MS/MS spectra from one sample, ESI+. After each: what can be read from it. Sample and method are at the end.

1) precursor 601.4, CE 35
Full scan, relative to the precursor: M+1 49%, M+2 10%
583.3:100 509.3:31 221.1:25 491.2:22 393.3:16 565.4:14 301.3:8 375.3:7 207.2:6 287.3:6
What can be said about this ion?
Best ion formula, uncertain: C40H57O4+. This spectrum alone may not be enough to confirm it. RT 2807 s.

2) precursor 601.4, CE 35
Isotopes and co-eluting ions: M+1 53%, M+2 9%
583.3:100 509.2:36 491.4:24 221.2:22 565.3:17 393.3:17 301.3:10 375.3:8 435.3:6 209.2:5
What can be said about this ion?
Best ion formula, uncertain: C40H57O4+. This spectrum alone may not be enough to confirm it. RT 2809 s.

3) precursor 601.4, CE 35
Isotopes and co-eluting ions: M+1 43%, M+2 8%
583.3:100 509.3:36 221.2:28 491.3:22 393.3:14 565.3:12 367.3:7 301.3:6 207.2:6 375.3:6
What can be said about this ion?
Best ion formula, uncertain: C40H57O4+. This spectrum alone may not be enough to confirm it. RT 2812 s.

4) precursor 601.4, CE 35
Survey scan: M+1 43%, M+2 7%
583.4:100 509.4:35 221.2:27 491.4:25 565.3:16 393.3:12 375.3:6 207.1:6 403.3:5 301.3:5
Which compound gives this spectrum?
Best ion formula, uncertain: C40H57O4+. This spectrum alone may not be enough to confirm it. RT 2814 s.

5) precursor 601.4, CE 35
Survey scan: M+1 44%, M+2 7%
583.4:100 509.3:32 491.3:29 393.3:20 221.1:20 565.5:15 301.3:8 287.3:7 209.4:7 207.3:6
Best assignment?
Best ion formula, uncertain: C40H57O4+. This spectrum alone may not be enough to confirm it. RT 2816 s.

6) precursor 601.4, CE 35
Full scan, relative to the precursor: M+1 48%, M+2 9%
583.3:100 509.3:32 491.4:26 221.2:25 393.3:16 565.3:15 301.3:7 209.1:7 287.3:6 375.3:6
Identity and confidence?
Best ion formula, uncertain: C40H57O4+. This spectrum alone may not be enough to confirm it. RT 2818 s.

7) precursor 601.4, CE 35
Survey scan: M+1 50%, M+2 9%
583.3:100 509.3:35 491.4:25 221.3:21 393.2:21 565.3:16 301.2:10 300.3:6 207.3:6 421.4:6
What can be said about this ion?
Best ion formula, uncertain: C40H57O4+. This spectrum alone may not be enough to confirm it. RT 2820 s.

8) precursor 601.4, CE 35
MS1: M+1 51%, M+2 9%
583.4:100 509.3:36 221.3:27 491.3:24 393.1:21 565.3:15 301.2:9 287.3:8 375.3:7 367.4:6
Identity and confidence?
Best ion formula, uncertain: C40H57O4+. This spectrum alone may not be enough to confirm it. RT 2822 s.

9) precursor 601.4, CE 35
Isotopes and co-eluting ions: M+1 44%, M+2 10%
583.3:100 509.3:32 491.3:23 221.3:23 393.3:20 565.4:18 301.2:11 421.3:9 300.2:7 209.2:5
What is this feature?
Best ion formula, uncertain: C40H57O4+. This spectrum alone may not be enough to confirm it. RT 2823 s.

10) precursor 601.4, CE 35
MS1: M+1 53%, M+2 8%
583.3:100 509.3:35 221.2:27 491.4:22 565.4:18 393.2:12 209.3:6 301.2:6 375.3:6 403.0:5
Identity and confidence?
Best ion formula, uncertain: C40H57O4+. This spectrum alone may not be enough to confirm it. RT 2825 s.

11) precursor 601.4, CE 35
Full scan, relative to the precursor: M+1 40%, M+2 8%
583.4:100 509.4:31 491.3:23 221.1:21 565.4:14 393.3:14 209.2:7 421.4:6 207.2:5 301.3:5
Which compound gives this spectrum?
Best ion formula, uncertain: C40H57O4+. This spectrum alone may not be enough to confirm it. RT 2827 s.

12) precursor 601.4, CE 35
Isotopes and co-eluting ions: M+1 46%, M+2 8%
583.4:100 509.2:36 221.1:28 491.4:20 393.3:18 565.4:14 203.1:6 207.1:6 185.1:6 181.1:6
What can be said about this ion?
Best ion formula, uncertain: C40H57O4+. This spectrum alone may not be enough to confirm it. RT 2829 s.

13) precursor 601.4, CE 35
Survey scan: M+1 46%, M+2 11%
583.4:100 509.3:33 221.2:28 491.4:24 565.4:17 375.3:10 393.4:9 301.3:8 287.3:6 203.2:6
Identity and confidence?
Best ion formula, uncertain: C40H57O4+. This spectrum alone may not be enough to confirm it. RT 2831 s.

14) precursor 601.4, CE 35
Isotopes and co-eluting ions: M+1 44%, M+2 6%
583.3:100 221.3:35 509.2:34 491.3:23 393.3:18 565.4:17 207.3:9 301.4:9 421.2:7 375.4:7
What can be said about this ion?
Best ion formula, uncertain: C40H57O4+. This spectrum alone may not be enough to confirm it. RT 2833 s.

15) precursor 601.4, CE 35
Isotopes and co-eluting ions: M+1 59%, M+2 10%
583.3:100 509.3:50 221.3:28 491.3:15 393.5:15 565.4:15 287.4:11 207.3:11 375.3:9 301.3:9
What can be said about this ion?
Best ion formula, uncertain: C40H57O4+. This spectrum alone may not be enough to confirm it. RT 2837 s.

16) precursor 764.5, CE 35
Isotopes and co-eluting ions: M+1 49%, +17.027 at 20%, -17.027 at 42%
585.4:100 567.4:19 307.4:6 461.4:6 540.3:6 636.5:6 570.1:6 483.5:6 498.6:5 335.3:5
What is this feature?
Best ion formula, uncertain: C43H75NO8P+. This spectrum alone may not be enough to confirm it. Estimated probability 0.70. RT 2845 s.

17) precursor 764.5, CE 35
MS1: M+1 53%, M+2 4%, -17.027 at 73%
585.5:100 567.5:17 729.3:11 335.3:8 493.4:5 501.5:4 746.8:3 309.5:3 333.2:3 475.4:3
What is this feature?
Best ion formula, uncertain: C43H75NO8P+. This spectrum alone may not be enough to confirm it. Estimated probability 0.65. RT 2860 s.

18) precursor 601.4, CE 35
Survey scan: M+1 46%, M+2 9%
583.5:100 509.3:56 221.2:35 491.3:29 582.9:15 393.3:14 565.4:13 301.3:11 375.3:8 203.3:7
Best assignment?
Best ion formula, uncertain: C40H57O4+. This spectrum alone may not be enough to confirm it. RT 2875 s.

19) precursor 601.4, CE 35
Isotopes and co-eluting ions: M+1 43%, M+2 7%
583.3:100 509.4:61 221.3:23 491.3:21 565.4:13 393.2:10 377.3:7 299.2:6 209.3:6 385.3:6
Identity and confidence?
Best ion formula, uncertain: C40H57O4+. This spectrum alone may not be enough to confirm it. RT 2905 s.

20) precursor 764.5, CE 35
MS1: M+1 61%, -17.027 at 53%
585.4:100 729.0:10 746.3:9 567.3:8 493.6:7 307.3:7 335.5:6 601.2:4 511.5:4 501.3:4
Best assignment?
Best ion formula, uncertain: C43H75NO8P+. This spectrum alone may not be enough to confirm it. RT 2931 s.

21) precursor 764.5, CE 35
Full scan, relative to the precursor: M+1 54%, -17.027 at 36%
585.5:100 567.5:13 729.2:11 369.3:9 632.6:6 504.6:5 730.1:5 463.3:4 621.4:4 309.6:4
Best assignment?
Best ion formula, uncertain: C43H75NO8P+. This spectrum alone may not be enough to confirm it. RT 2952 s.

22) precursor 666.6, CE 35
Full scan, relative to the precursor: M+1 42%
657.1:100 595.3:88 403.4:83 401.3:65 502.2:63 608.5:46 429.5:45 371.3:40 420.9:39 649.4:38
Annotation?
Best ion formula, uncertain: C41H80NO5+. This spectrum alone may not be enough to confirm it. RT 3135 s.

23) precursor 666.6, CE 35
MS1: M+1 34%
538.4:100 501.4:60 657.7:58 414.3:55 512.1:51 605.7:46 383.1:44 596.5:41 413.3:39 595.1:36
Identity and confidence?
Best ion formula, uncertain: C41H80NO5+. This spectrum alone may not be enough to confirm it. RT 3179 s.

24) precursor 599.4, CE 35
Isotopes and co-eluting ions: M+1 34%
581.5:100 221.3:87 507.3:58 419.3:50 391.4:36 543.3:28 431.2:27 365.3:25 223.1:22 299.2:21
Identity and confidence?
Best ion formula, uncertain: C40H55O4+. This spectrum alone may not be enough to confirm it. RT 3180 s.

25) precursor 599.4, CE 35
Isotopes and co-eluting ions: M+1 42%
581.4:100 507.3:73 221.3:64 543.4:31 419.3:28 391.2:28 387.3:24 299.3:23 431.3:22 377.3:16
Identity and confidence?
Best ion formula, uncertain: C40H55O4+. This spectrum alone may not be enough to confirm it. RT 3182 s.

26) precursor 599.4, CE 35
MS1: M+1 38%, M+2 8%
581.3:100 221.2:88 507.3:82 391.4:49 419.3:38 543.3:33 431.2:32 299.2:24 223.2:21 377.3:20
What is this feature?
Best ion formula, uncertain: C40H55O4+. This spectrum alone may not be enough to confirm it. RT 3184 s.

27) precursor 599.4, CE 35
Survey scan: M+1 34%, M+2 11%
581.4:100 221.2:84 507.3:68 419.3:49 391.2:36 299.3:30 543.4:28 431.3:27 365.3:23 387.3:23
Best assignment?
Best ion formula, uncertain: C40H55O4+. This spectrum alone may not be enough to confirm it. RT 3185 s.

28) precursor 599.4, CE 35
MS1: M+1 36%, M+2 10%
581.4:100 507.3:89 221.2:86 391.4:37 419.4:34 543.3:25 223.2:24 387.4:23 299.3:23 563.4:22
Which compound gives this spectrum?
Best ion formula, uncertain: C40H55O4+. This spectrum alone may not be enough to confirm it. RT 3187 s.

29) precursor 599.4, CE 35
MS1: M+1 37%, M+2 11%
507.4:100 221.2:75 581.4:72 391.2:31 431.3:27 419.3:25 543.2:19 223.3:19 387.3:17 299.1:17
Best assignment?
Best ion formula, uncertain: C40H55O4+. This spectrum alone may not be enough to confirm it. RT 3189 s.

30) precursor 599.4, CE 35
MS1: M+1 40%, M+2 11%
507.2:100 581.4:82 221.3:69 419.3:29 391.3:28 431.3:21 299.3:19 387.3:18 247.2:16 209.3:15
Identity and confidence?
Best ion formula, uncertain: C40H55O4+. This spectrum alone may not be enough to confirm it. RT 3191 s.

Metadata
Organism listed for the study: Spinacia oleracea
Acquired on: LTQ-FT (Thermo Fisher Scientific)
Sample: organism: Spinacia oleracea; tissue: leaf; cultivar: Nihon
Title: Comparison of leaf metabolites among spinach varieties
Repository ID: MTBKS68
